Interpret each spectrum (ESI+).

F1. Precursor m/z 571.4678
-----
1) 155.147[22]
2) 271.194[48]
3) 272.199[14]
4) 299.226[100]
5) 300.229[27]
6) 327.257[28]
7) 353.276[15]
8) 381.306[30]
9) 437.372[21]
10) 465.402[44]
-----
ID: Not annotated. It comes off at 10.3 min.

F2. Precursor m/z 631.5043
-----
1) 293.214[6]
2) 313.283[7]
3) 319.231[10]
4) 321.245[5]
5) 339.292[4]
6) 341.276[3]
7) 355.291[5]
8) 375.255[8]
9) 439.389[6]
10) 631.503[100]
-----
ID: Unknown. It comes off at 11.0 min.

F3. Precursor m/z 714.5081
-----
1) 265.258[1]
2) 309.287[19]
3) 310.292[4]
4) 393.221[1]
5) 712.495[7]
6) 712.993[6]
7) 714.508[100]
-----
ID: Ion formula C39H73NO8P+; adduct and structure open. A better scan would help confirm this. It comes off at 12.1 min.

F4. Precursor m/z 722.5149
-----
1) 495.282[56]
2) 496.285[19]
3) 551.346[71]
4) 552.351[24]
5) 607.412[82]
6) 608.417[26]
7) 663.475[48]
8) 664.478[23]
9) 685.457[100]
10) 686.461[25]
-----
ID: Best ion formula, uncertain: C41H73NO7P+. A better scan would help confirm this. It comes off at 11.8 min.

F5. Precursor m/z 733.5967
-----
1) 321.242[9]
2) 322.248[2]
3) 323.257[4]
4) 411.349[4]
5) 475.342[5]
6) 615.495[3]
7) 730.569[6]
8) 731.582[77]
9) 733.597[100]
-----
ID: Candidate ion formulas, none certain: C40H81N2O9+ (93% of fragment height). It comes off at 13.0 min.

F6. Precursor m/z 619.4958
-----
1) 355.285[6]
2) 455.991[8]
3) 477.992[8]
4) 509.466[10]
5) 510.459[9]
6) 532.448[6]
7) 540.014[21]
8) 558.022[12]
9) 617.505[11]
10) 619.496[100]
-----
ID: Ion formula C36H68NaO6+; adduct and structure open. It comes off at 12.9 min.

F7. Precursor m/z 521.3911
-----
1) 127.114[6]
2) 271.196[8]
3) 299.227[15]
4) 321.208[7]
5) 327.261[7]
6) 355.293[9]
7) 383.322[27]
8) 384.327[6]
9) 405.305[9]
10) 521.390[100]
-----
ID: No annotation. It comes off at 10.8 min.

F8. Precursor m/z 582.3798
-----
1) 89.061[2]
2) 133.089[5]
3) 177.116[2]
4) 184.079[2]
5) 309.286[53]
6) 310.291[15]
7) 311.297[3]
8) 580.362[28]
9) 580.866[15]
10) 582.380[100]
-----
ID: Best ion formula, uncertain: C28H57NO9P+. A better scan would help confirm this. It comes off at 8.8 min.

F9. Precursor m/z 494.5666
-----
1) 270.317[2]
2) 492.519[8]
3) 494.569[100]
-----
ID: Best ion formula, uncertain: C34H72N+. It comes off at 13.0 min.

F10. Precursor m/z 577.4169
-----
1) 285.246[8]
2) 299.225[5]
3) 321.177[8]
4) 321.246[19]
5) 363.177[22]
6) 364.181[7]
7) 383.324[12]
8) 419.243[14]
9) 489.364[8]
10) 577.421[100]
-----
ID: No annotation. It comes off at 10.5 min.

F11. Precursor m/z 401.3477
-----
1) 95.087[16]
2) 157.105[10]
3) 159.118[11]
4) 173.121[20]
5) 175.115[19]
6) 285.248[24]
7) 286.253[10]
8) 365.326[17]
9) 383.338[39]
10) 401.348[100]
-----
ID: Losses from the precursor: H2O to 383.338, 2 H2O to 365.326. Low-mass fragments fit 159.118 C12H15+. It comes off at 9.5 min.

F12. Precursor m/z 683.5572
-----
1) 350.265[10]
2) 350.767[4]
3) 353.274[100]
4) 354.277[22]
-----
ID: Candidate ion formulas, none certain: C39H75N2O7+ (85% of fragment height). It comes off at 8.5 min.

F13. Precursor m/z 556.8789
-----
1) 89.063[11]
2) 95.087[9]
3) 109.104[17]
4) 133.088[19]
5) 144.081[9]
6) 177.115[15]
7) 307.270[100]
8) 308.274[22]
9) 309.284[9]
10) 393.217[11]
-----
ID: Low-mass fragments fit 144.081 C10H10N+, 95.087 C7H11+. It comes off at 8.4 min.

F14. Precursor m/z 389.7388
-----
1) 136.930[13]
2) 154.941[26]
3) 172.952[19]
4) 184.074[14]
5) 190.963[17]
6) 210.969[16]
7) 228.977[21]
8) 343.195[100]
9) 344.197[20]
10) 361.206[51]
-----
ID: Likely inorganic or metal-containing ion. A better scan would help confirm this. (p = 0.76). It comes off at 13.2 min.

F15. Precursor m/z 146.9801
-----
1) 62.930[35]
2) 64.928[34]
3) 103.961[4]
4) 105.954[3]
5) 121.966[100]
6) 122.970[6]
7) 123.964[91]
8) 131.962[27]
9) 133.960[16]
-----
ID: Likely inorganic or metal-containing ion. (p = 0.80). It comes off at 13.1 min.

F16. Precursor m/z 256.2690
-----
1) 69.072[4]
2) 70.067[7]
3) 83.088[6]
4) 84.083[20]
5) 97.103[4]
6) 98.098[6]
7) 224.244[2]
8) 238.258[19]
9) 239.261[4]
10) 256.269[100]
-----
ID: Losses from the precursor: H2O to 238.258, CH4O to 224.244. It comes off at 9.3 min.

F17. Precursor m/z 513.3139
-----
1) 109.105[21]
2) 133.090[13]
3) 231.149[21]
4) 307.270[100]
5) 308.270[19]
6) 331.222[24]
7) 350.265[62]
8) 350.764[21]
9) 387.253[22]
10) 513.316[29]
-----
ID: Unknown. It comes off at 8.4 min.

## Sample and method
Source given for the study: food metagenome
Acquired on: maXis
This injection: setting: solid material, frozen; method: C18 reverse phase UHPLC, ESI positive, Bruker maXis impact HD; material: Custard; food category: food_source_complex; extract: ethanol-water (19:1)
Title: GFOP - Food - Beverage - Data set 1
